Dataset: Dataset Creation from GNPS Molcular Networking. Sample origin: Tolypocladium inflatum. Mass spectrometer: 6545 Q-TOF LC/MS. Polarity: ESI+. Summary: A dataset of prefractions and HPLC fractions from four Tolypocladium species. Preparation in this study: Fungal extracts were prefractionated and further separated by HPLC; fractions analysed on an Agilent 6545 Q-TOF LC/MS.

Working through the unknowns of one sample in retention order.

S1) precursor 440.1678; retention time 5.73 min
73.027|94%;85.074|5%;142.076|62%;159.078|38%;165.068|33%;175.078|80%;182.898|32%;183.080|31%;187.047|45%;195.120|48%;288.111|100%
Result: Ion formula probably C20H22N7O5+. A better scan would help confirm this.

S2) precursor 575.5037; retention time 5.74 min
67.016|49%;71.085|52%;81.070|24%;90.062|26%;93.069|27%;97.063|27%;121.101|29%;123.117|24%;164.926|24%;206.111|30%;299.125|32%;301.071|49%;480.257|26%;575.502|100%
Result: Ion formula probably C37H67O4+.

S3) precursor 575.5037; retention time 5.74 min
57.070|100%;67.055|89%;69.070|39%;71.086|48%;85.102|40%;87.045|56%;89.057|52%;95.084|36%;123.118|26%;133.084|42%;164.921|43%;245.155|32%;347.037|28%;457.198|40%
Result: Ion formula probably C37H67O4+.

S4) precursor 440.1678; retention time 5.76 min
117.068|10%;132.053|16%;161.058|9% [C8H7N3O+•];177.019|10% [C9H5O4+];182.043|16%;255.134|25%;260.089|14% [C10H10N7O2+ (C10H12O3 lost)];283.142|13%;290.101|64% [C13H14N4O4+•];293.115|12% [C15H13N6O+ (C5H9NO4 lost)];354.126|16%;355.136|20%;410.157|10% [C19H20N7O4+ (CH2O lost)];440.169|100% [C20H22N7O5+ precursor]
Result: Ion formula probably C20H22N7O5+. A better scan would help confirm this. (p = 0.80).
Ranked candidates for C20H23N7O6 [M+H-H2O]+: 5,10-Methylenetetrahydrofolate, Nc1nc2c(c(=O)[nH]1)N1CN(c3ccc(C(=O)NC(CCC(=O)O)C(=O)O)cc3)CC1CN2 (23%) | not listed (77%)

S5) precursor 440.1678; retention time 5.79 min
67.003|6% [H3O4+];164.030|7% [C3H6N3O5+];177.039|7%;180.028|12% [C6H4N4O3+•];190.050|8% [C10H8NO3+];290.099|27% [C11H12N7O3+ (C9H10O2 lost)];291.106|11%;311.125|16% [C15H15N6O2+ (C5H7NO3 lost)];321.108|6% [C13H15N5O5+•];338.136|6% [C16H16N7O2+ (C4H6O3 lost)];348.209|5%;393.146|6%;410.156|6% [C19H20N7O4+ (CH2O lost)];440.169|100% [C20H22N7O5+ precursor]
Result: Ion formula probably C20H22N7O5+. A better scan would help confirm this. (p = 0.84).
Ranked candidates for C20H23N7O6 [M+H-H2O]+: 5,10-Methylenetetrahydrofolate, Nc1nc2c(c(=O)[nH]1)N1CN(c3ccc(C(=O)NC(CCC(=O)O)C(=O)O)cc3)CC1CN2 (23%) | not listed (77%)

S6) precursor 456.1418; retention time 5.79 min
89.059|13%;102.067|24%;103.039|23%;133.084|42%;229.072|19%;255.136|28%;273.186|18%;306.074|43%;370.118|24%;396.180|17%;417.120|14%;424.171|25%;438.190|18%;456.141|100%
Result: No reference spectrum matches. Formula: undetermined. By mass alone: 103.039 C4H7O3+, 102.067 C3H8N3O+, 89.059 C4H9O2+. Often a marker: 89.059 (polyethylene glycol unit); isomers are possible.

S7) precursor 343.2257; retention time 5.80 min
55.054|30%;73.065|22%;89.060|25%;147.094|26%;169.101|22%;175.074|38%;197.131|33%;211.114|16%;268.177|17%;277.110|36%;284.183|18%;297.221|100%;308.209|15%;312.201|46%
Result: Ion formula probably C22H31O3+. A better scan would help confirm this.

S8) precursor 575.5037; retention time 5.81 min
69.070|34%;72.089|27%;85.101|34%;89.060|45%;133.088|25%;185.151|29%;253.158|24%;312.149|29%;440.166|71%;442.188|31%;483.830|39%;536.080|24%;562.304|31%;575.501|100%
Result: Ion formula probably C37H67O4+. Much of the strong signal is not assigned to this ion.

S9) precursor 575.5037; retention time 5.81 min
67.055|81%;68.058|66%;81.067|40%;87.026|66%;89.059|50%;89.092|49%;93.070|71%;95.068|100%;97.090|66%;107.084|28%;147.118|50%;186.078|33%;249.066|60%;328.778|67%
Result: Ion formula probably C37H67O4+. A better scan would help confirm this. Much of the strong signal is not assigned to this ion.

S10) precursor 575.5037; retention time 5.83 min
57.070|100% [C4H9+];69.070|40% [C5H9+];71.086|40% [C5H11+];73.063|15%;81.071|80% [C6H9+];82.072|15%;85.101|25% [C6H13+];95.085|24% [C7H11+];96.088|19%;109.100|26%;118.087|26%;133.085|20%;195.058|26%;326.145|29%
Result: Ion formula probably C37H67O4+. Class: Glycerolipids. (p = 0.84)

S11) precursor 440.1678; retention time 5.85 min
253.119|5% [C12H17N2O4+ (C8H5N5O lost)];255.132|5% [C10H17N5O3+•];281.111|5% [C11H15N5O4+•];290.100|13% [C11H12N7O3+ (C9H10O2 lost)];291.102|6%;311.124|17% [C15H15N6O2+ (C5H7NO3 lost)];321.110|6% [C16H13N6O2+ (C4H9NO3 lost)];354.131|17% [C16H16N7O3+ (C4H6O2 lost)];355.133|9%;392.144|13%;397.157|5%;412.165|7%;422.156|13% [C20H20N7O4+ (H2O lost)];440.169|100% [C20H22N7O5+ precursor]
Result: Ion formula probably C20H22N7O5+. (p = 0.87).
Ranked candidates for C20H23N7O6 [M+H-H2O]+: 5,10-Methylenetetrahydrofolate, Nc1nc2c(c(=O)[nH]1)N1CN(c3ccc(C(=O)NC(CCC(=O)O)C(=O)O)cc3)CC1CN2 (30%) | not listed (70%)

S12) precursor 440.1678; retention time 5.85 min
91.055|57% [C7H7+];94.026|51%;131.083|52%;144.094|67%;149.043|92%;156.091|89%;163.021|83%;173.043|63% [C5H7N3O4+•];177.039|100%;194.054|49% [C6H6N6O2+•];202.121|36%;203.054|45%;233.967|56%;317.081|56%
Result: Ion formula probably C20H22N7O5+. A better scan would help confirm this. (p = 0.85).
Ranked candidates for C20H23N7O6 [M+H-H2O]+: 5,10-Methylenetetrahydrofolate, Nc1nc2c(c(=O)[nH]1)N1CN(c3ccc(C(=O)NC(CCC(=O)O)C(=O)O)cc3)CC1CN2 (23%) | not listed (77%)

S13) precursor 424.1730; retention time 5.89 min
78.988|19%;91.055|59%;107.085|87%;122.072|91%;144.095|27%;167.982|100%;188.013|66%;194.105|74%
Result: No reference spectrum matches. Formula: undetermined. By mass alone: 107.085 C8H11+, 91.055 C7H7+. Often a marker: 91.055 (benzyl or tropylium); isomers are possible.

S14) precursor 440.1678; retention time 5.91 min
58.961|96%;68.022|32%;77.039|63% [C6H5+];83.087|54%;122.024|93% [C6H4NO2+];125.043|32%;128.057|37%;132.051|100%;141.070|65% [C11H9+];147.999|90%;184.088|70%;227.104|45% [C11H11N6+];340.104|80% [C16H14N5O4+ (C4H8N2O lost)];422.186|73%
Result: Ion formula probably C20H22N7O5+. A better scan would help confirm this. (p = 0.84).
Ranked candidates for C20H23N7O6 [M+H-H2O]+: 5,10-Methylenetetrahydrofolate, Nc1nc2c(c(=O)[nH]1)N1CN(c3ccc(C(=O)NC(CCC(=O)O)C(=O)O)cc3)CC1CN2 (23%) | not listed (77%)

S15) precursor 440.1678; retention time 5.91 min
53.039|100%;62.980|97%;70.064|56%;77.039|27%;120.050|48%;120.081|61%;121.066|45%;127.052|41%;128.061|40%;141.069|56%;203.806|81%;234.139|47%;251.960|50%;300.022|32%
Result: Ion formula probably C20H22N7O5+. A better scan would help confirm this.

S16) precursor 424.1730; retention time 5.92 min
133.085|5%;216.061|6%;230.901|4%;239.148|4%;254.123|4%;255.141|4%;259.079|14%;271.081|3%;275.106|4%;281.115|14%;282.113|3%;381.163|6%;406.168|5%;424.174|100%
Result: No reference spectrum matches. Formula: undetermined.

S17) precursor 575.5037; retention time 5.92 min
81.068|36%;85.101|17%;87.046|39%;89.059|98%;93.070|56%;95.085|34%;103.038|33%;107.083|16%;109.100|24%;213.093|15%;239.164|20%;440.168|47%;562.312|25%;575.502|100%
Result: Ion formula probably C37H67O4+.

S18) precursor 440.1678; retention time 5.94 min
67.055|70% [C5H7+];93.031|74% [C4H3N3+•];105.070|77% [C8H9+];112.036|57%;129.069|75%;155.084|60%;159.081|100% [C11H11O+];161.045|55%;166.073|66% [C6H8N5O+];171.114|54% [C8H15N2O2+];173.093|55% [C7H13N2O3+];199.112|63% [C14H15O+];218.079|61% [C8H8N7O+];295.130|56% [C15H15N6O+ (C5H7NO4 lost)]
Result: Ion formula probably C20H22N7O5+. A better scan would help confirm this. (p = 0.81).
Ranked candidates for C20H23N7O6 [M+H-H2O]+: 5,10-Methylenetetrahydrofolate, Nc1nc2c(c(=O)[nH]1)N1CN(c3ccc(C(=O)NC(CCC(=O)O)C(=O)O)cc3)CC1CN2 (23%) | not listed (77%)

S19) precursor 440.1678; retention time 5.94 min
69.044|38% [C3H5N2+];77.040|38%;91.054|44% [C7H7+];94.945|36%;115.054|37% [C9H7+];128.063|100% [C10H8+•];129.069|29%;141.072|39%;143.084|29%;155.085|41% [C12H11+];156.094|36% [C12H12+•];170.070|35%;184.084|33%;254.110|35%
Result: Ion formula probably C20H22N7O5+. A better scan would help confirm this. (p = 0.84).
Ranked candidates for C20H23N7O6 [M+H-H2O]+: 5,10-Methylenetetrahydrofolate, Nc1nc2c(c(=O)[nH]1)N1CN(c3ccc(C(=O)NC(CCC(=O)O)C(=O)O)cc3)CC1CN2 (23%) | not listed (77%)

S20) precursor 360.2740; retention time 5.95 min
55.055|42% [C4H7+];56.050|54% [C3H6N+];57.071|39%;58.030|47%;60.045|96% [C2H6NO+];67.055|33% [C5H7+];69.069|35% [C5H9+];70.065|54% [C4H8N+];81.070|42% [C6H9+];82.066|32% [C5H8N+];85.101|100% [C6H13+];93.069|45% [C7H9+];95.085|39% [C7H11+];104.035|24% [C3H6NO3+]
Result: Ion formula probably C19H38NO5+. (p = 0.60)

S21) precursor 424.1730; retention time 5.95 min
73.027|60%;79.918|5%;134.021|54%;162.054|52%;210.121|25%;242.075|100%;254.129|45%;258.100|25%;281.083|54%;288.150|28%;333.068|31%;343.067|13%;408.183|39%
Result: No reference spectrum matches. Formula: undetermined.

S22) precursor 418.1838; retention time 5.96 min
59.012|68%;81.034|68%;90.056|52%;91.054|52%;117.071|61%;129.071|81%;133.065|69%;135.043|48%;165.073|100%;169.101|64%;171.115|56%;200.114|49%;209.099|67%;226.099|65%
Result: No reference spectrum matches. Formula: undetermined. By mass alone: 169.101 C13H13+, 91.054 C7H7+, 81.034 C5H5O+, 59.012 C2H3O2+. Often a marker: 91.054 (benzyl or tropylium); isomers are possible.

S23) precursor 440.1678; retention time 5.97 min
57.035|64%;67.054|100% [C5H7+];93.069|55% [C7H9+];119.052|62%;123.081|63% [C8H11O+];133.065|64% [C9H9O+];136.085|67%;147.047|50%;156.094|63%;159.079|99% [C9H9N3+•];160.083|58%;173.056|63% [C6H9N2O4+];184.088|60% [C13H12O+•];251.091|51% [C13H15O5+ (C7H7N7 lost)]
Result: Ion formula probably C20H22N7O5+. A better scan would help confirm this. (p = 0.84).
Ranked candidates for C20H23N7O6 [M+H-H2O]+: 5,10-Methylenetetrahydrofolate, Nc1nc2c(c(=O)[nH]1)N1CN(c3ccc(C(=O)NC(CCC(=O)O)C(=O)O)cc3)CC1CN2 (23%) | not listed (77%)

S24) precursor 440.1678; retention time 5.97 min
67.055|100% [C5H7+];81.021|31% [C4H3NO+•];82.947|34%;91.054|29% [C7H7+];103.055|38% [C8H7+];115.052|29%;157.061|55% [C6H9N2O3+];159.079|29% [C9H9N3+•];160.087|74% [C9H10N3+];166.079|37%;169.061|47% [C7H9N2O3+];179.084|30%;183.082|56%;211.147|54%
Result: Ion formula probably C20H22N7O5+. A better scan would help confirm this. (p = 0.83).
Ranked candidates for C20H23N7O6 [M+H-H2O]+: 5,10-Methylenetetrahydrofolate, Nc1nc2c(c(=O)[nH]1)N1CN(c3ccc(C(=O)NC(CCC(=O)O)C(=O)O)cc3)CC1CN2 (23%) | not listed (77%)

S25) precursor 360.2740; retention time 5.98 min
53.038|26% [C4H5+];55.055|100%;56.050|81% [C3H6N+];57.072|29%;58.029|46% [C2H4NO+];60.045|72% [C2H6NO+];67.055|34%;69.071|64% [C5H9+];81.071|25% [C6H9+];82.065|33% [C5H8N+];85.101|26% [C6H13+];93.070|25% [C7H9+];95.085|75% [C7H11+];113.096|23% [C7H13O+]
Result: Ion C19H38NO5+, likely [M+H]+ of C19H37NO5; structure open. A better scan would help confirm this. (p = 0.92).
Ranked candidates for C19H37NO5 [M+H]+: 2-amino-3-hydroxy-2-(hydroxymethyl)-12-oxooctadecanoic acid, CCCCCCC(=O)CCCCCCCCC(O)C(N)(CO)C(=O)O (39%) | not listed (61%)

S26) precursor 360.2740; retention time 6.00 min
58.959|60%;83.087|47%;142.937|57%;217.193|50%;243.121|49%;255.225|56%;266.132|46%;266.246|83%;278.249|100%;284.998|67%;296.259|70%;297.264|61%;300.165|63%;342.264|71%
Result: Ion formula probably C19H38NO5+. Much of the strong signal is not assigned to this ion.

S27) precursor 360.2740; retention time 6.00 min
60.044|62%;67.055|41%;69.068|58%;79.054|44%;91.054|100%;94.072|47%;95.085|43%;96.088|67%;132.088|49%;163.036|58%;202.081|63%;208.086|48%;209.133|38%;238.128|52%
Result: Ion formula C19H38NO5+; adduct and structure open. A better scan would help confirm this. Much of the strong signal is not assigned to this ion.

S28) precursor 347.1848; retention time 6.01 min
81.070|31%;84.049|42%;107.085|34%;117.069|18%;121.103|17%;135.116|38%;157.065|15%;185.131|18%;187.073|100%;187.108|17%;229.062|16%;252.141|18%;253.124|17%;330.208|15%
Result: Ion formula C20H27O5+; adduct and structure open. A better scan would help confirm this. Much of the strong signal is not assigned to this ion.

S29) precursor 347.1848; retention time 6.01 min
55.055|64% [C4H7+];70.072|62%;91.055|100% [C7H7+];116.058|13%;119.085|39% [C9H11+];128.058|8%;129.071|54% [C10H9+];134.082|51%;135.043|17%;141.070|10% [C11H9+];169.096|22%;171.080|99% [C12H11O+ (C8H16O4 lost)];173.060|26% [C11H9O2+ (C9H18O3 lost)];182.073|20% [C13H10O+•]
Result: Ion formula probably C20H27O5+. A better scan would help confirm this. (p = 0.77)
